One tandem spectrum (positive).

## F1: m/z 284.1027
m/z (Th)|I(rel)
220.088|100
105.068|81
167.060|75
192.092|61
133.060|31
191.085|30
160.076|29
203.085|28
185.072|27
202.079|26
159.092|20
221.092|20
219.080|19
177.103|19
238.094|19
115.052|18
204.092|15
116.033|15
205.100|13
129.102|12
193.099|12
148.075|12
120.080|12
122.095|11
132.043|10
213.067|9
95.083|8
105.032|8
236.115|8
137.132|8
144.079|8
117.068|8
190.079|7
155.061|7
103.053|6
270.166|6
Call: Best ion formula, uncertain: C15H14N3O3+. This scan alone may not settle the call. Retention 7.2 min.

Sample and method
Organism or sample type: Xenorhabdus
MS platform: impact
Preparation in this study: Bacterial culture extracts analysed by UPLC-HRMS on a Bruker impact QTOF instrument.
Project: Xenorhabdus Photorhabdus GoetheUni
Accession: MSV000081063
